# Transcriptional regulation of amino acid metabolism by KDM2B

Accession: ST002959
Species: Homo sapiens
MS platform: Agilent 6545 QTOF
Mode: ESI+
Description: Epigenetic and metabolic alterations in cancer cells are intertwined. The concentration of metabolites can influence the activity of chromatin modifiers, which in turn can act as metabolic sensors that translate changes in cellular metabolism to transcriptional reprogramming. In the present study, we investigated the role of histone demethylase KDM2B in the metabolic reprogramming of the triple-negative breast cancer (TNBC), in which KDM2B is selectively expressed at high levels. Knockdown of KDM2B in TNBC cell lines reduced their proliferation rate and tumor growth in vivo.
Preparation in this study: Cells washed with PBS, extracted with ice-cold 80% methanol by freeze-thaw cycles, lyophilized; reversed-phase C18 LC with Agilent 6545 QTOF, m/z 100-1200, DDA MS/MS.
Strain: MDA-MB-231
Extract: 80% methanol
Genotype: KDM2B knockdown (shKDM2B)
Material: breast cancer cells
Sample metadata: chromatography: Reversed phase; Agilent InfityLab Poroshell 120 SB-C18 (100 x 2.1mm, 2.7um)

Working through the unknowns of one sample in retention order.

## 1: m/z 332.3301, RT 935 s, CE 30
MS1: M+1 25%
strong (>30%): 332.3327 [C23H42N+ (precursor)]
medium (5-30%): 58.0659 [C3H8N+] 91.0549 [C7H7+] 119.0862 [C9H11+] 223.0630 240.2680
weak (<5%): 57.0708 [C4H9+] 81.0706 [C6H9+] 98.9844 120.0897 140.1439 [C9H18N+ loss of C14H24] 149.0592 212.2375 [C14H30N+ loss of C9H12] 224.0644 225.0414 241.2718 299.0602
What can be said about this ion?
Tentatively dodecyl-[(4-ethylphenyl)methyl]-dimethylazanium, CCCCCCCCCCCC[N+](C)(C)Cc1ccc(CC)cc1 or a related isomer (C23H42N, [M]+). Class: Benzene and substituted derivatives. A better scan would help confirm this. Estimated probability 0.67.
Possible structures for C23H42N [M]+ (probability): dodecyl-[(4-ethylphenyl)methyl]-dimethylazanium, CCCCCCCCCCCC[N+](C)(C)Cc1ccc(CC)cc1 0.67; not listed 0.33

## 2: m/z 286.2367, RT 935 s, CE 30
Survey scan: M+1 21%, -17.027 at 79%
strong (>30%): 95.0862 [C7H11+ loss of C9H21NO3] 155.1440 [C10H19O+ loss of C6H13NO2] 223.2053 [C15H27O+ loss of CH5NO2] 227.2571 251.1999 269.2123 [C16H29O3+ loss of NH3]
medium (5-30%): 57.0707 [C4H9+] 67.0551 [C5H7+] 69.0706 [C5H9+] 71.0868 79.0549 [C6H7+] 81.0706 [C6H9+] 83.0861 [C6H11+] 97.1016 [C7H13+ loss of C9H19NO3] 109.1013 [C8H13+ loss of C8H19NO3] 121.1022 [C9H13+ loss of C7H19NO3] 123.1165 [C9H15+ loss of C7H17NO3] 135.1174 [C10H15+ loss of C6H17NO3] 137.1328 [C10H17+ loss of C6H15NO3] 177.0683 205.1951 [C15H25+ loss of CH7NO3] 254.2124 [C15H28NO2+ loss of CH4O]
What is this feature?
The ion is C16H32NO3+. Estimated probability 0.99.

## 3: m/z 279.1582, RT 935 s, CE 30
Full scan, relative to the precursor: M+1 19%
strong (>30%): 149.0230 [C8H5O3+ loss of C8H18O] 219.1745
medium (5-30%): 57.0708 [C4H9+]
What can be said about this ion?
Likely Dibutyl phthalate, CCCCOC(=O)c1ccccc1C(=O)OCCCC or a close isomer (C16H22O4, [M+H]+). Class: Benzene and substituted derivatives. Estimated probability 0.71.
Possible structures for C16H22O4 [M+H]+ (probability): Dibutyl phthalate, CCCCOC(=O)c1ccccc1C(=O)OCCCC 0.71; Diisobutyl phthalate, CC(C)COC(=O)c1ccccc1C(=O)OCC(C)C 0.08; O=C1CCC2(CC1)OOC1(O2)C2CC3CC(C2)CC1C3 0.04; not listed 0.17

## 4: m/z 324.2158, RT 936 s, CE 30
strong (>30%): 57.0708 [C4H9+] 73.0407 149.0231 [C8H5O3+ loss of C10H25NO] 219.1740
medium (5-30%): 61.0405 67.0551 [C5H7+] 69.0706 [C5H9+] 71.0862 [C5H11+] 81.0706 [C6H9+] 83.0861 [C6H11+] 95.0862 [C7H11+] 97.1016 [C7H13+] 97.8785 109.1013 [C8H13+] 121.1009 [C9H13+] 123.0815 [C8H11O+] 135.1159 163.1127 [C11H15O+ loss of C7H15NO3] 200.1735 220.1783 223.0759 233.0593
Best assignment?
Tentative composition C18H30NO4+. Estimated probability 0.56.

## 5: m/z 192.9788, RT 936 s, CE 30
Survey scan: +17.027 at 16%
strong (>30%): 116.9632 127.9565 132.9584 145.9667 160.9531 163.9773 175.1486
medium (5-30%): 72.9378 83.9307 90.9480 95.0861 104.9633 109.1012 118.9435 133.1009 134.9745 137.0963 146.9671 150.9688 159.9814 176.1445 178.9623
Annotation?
Reads as inorganic or metal-containing ion. Estimated probability 0.80.

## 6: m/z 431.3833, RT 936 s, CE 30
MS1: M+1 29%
strong (>30%): 70.0979 81.0706 [C6H9+] 83.0861 [C6H11+] 89.0603 95.0862 [C7H11+] 98.9845 107.0858 [C8H11+] 109.1013 [C8H13+] 119.0864 [C9H11+] 133.0864
medium (5-30%): 57.0708 [C4H9+] 67.0551 [C5H7+] 69.0706 [C5H9+] 93.0698 [C7H9+] 97.0653 [C6H9O+] 121.1022 [C9H13+] 123.0802 [C8H11O+] 147.1176 [C11H15+] 173.1328 [C13H17+] 177.1130 228.1964 [C13H26NO2+] 338.0364
What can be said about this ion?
Tentative composition C24H51N2O4+. This spectrum alone may not be enough to confirm it. Estimated probability 0.70.

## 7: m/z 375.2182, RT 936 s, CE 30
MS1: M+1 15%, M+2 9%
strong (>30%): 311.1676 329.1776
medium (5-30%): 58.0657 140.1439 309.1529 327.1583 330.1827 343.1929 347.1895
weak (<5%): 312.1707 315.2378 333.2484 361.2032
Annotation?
Losses from the precursor: C2H4 to 347.1895, CH4O to 343.1929, C2H6O to 329.1776. Small ions: 140.1439 C9H18N+, 58.0657 C3H8N+. No formula scored well. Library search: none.

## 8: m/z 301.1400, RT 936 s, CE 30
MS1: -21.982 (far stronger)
strong (>30%): 57.0708 [C4H9+] 69.0706 [C5H9+] 81.0706 [C6H9+] 83.0861 [C6H11+] 89.0604 95.0862 [C7H11+] 97.1016 [C7H13+] 109.1024 [C8H13+ loss of C8H9NaO4] 111.1175 [C8H15+ loss of C8H7NaO4] 121.1022 [C9H13+ loss of C7H9NaO4] 272.8561 301.1418 [C16H22NaO4+ (precursor)]
medium (5-30%): 67.0551 [C5H7+] 71.0862 [C5H11+] 101.0602 [C5H9O2+] 123.1178 [C9H15+ loss of C7H7NaO4] 133.0864 135.1174 [C10H15+ loss of C6H7NaO4] 169.0868 [C9H13O3+ loss of C7H9NaO] 191.1783 209.1917 240.2295
Identity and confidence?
Tentative composition C16H22NaO4+. A better scan would help confirm this. Estimated probability 0.80.

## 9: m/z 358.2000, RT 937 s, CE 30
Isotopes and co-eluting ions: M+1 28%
strong (>30%): 57.0708 [C4H9+] 69.9628 91.0548 [C7H7+] 109.1024 [C8H13+] 149.0228 [C8H5O3+] 313.2038 [C20H27NO2+•]
medium (5-30%): 69.0706 [C5H9+] 71.0862 [C5H11+] 74.0970 [C4H12N+] 81.0706 [C6H9+] 83.0861 [C6H11+] 88.0762 [C4H10NO+] 95.0862 [C7H11+] 97.0653 [C6H9O+] 111.0443 [C6H7O2+] 115.0763 [C6H11O2+] 121.1022 [C9H13+] 123.1178 [C9H15+] 135.1174 [C10H15+] 143.0702 [C7H11O3+] 177.1264 295.1938 [C20H25NO+•]
Best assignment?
Tentative composition C21H28NO4+. Estimated probability 0.82.

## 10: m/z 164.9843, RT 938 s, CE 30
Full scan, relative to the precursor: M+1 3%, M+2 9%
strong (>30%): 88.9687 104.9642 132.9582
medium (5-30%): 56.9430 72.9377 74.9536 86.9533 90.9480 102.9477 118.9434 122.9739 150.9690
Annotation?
Reads as inorganic or metal-containing ion. Estimated probability 0.80.

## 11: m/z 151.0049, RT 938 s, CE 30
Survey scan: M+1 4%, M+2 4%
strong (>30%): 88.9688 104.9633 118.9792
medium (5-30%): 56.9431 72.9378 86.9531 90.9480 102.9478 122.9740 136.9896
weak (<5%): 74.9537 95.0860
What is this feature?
Reads as inorganic or metal-containing ion. Estimated probability 0.80.

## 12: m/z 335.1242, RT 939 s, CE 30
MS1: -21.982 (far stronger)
strong (>30%): 57.0708 [C4H9+] 69.0706 [C5H9+] 81.0706 [C6H9+] 83.0861 [C6H11+] 95.0862 [C7H11+] 97.1016 [C7H13+] 109.1012 [C8H13+] 123.0802 [C8H11O+] 225.0609 335.1263 [C19H20NaO4+ (precursor)]
medium (5-30%): 71.0868 101.0602 [C5H9O2+] 111.1164 [C8H15+] 119.0864 [C9H11+] 121.1009 [C9H13+] 147.1176 [C11H15+ loss of C8H5NaO4] 151.1118 [C10H15O+ loss of C9H5NaO3] 161.1333 [C12H17+ loss of C7H3NaO4] 163.1483 219.1746 226.0634 245.2255
Which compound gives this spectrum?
Likely Benzyl butyl phthalate, CCCCOC(=O)c1ccccc1C(=O)OCc1ccccc1 or a close isomer (C19H20O4, [M+Na]+). This ion alone may not settle the call. Estimated probability 0.87.

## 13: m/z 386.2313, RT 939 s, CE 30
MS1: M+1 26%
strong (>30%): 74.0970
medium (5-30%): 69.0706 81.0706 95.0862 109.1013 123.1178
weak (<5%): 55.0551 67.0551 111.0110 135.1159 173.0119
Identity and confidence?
Ranked ion formulas (unconfirmed): C23H32NO4+ (score 0.78, explains 60%). Under C23H32NO4+: main product ions: 123.1178 C9H15+, 109.1013 C8H13+, 95.0862 C7H11+, 81.0706 C6H9+, 74.0970 C4H12N+, 69.0706 C5H9+, 67.0551 C5H7+, 55.0551 C4H7+. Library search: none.

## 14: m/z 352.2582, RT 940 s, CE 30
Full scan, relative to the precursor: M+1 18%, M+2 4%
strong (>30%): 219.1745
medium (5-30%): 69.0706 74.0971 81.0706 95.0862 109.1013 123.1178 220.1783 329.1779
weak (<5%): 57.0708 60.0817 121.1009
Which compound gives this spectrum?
Ranked ion formulas (unconfirmed): C19H34N3O3+ (score 0.72, explains 66%). The first would be C19H33N3O3 as [M+H]+. Under C19H34N3O3+: main product ions: 219.1745 C15H23O+, 123.1178 C9H15+, 121.1009 C9H13+, 109.1013 C8H13+, 95.0862 C7H11+, 81.0706 C6H9+, 74.0971 C4H12N+, 69.0706 C5H9+, 60.0817 C3H10N+, 57.0708 C4H9+. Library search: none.

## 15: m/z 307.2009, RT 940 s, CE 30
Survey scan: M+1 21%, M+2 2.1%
strong (>30%): 219.1746 [C15H23O+ loss of C2H4N2O2]
medium (5-30%): 220.1781
weak (<5%): 163.1125 [C11H15O+ loss of C6H12N2O2]
What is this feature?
C17H27N2O3+; most likely C17H26N2O3 as [M+H]+. No structure assigned. This ion alone may not settle the call. Estimated probability 0.73.

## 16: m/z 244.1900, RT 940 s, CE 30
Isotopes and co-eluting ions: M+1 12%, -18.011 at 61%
strong (>30%): 62.0608 [C2H8NO+ loss of C11H18O2] 95.0861 [C7H11+ loss of C6H15NO3] 180.1744 [C12H22N+ loss of CH2O2 + H2O] 226.1791
medium (5-30%): 57.0708 [C4H9+ loss of C9H17NO3] 67.0552 [C5H7+ loss of C8H19NO3] 69.0706 [C5H9+ loss of C8H17NO3] 71.0862 [C5H11+ loss of C8H15NO3] 81.0705 [C6H9+ loss of C7H17NO3] 83.0860 [C6H11+ loss of C7H15NO3] 85.1017 [C6H13+ loss of C7H13NO3] 93.0706 [C7H9+ loss of C6H17NO3] 97.1016 [C7H13+ loss of C6H13NO3] 109.1011 [C8H13+ loss of C5H13NO3] 121.1009 [C9H13+ loss of C4H13NO3] 123.1176 [C9H15+ loss of C4H11NO3] 163.1480 [C12H19+ loss of CH7NO3] 173.1328 [C13H17+ loss of H9NO3] 175.1483 181.1581 208.1709 [C13H22NO+ loss of 2 H2O] 227.2037
Best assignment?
C13H26NO3+; most likely C13H25NO3 as [M+H]+. No structure assigned. Class: Fatty Acyls. Estimated probability 0.93.
Possible structures for C13H25NO3 [M+H]+ (probability): 13-amino-13-oxotridecanoic acid, NC(=O)CCCCCCCCCCCC(=O)O (in silico) 0.21; not listed 0.79

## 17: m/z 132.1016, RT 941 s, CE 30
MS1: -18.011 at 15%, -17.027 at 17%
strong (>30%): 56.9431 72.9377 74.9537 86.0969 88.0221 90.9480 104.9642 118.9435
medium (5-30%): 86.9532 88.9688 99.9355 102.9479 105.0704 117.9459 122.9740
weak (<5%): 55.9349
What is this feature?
The ion is C6H14NO2+. Much of the strong signal is not assigned to this ion.

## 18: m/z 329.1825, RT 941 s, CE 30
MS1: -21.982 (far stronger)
strong (>30%): 98.9845 329.1835 [C17H26N2NaO3+ (precursor)]
medium (5-30%): 91.0550 [C7H7+] 111.0167 [C2H4N2NaO2+] 174.9931 241.1572 [C15H22NaO+ loss of C2H4N2O2]
weak (<5%): 95.0861 [C7H11+] 121.1011 [C9H13+] 149.0230 [C8H5O3+ loss of C9H21N2Na] 176.9897 299.0599
Best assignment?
C17H26N2NaO3+; most likely C17H26N2O3 as [M+Na]+. No structure assigned. Estimated probability 0.79.

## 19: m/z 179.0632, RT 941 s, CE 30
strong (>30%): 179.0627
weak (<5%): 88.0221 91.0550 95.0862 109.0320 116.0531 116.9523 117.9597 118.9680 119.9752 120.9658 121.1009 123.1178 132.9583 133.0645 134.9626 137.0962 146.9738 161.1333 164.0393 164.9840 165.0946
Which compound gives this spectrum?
Small ions: 91.0550 C7H7+. No formula scored well. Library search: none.

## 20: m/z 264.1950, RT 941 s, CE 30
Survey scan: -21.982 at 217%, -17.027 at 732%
strong (>30%): 219.1743 [C15H23O+ loss of CH3NO] 247.1707 [C16H23O2+ loss of NH3]
medium (5-30%): 248.1721
Identity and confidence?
Tentative composition C16H26NO2+. Estimated probability 0.68.

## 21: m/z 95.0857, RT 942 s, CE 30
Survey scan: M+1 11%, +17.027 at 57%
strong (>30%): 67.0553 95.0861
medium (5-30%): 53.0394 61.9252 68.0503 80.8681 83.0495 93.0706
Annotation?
Losses from the precursor: C2H4 to 67.0553, C3H6 to 53.0394. Small ions: 93.0706 C7H9+. No formula scored well. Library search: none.

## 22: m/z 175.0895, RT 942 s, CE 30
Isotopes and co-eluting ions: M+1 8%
strong (>30%): 88.0221 [C3H6NS+ loss of C4H9NO] 130.0325 [C5H8NOS+ loss of C2H7N]
medium (5-30%): 113.9640 114.9570 115.9642 116.9728 117.9799 175.0895 [C7H15N2OS+ (precursor)]
weak (<5%): 132.9670
What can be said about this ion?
C7H15N2OS+; most likely C7H14N2OS as [M+H]+. No structure assigned. Estimated probability 0.89.
Possible structures for C7H14N2OS [M+H]+ (probability): N,N-dimethylmorpholine-4-carbothioamide, CN(C)C(=S)N1CCOCC1 0.37; not listed 0.63
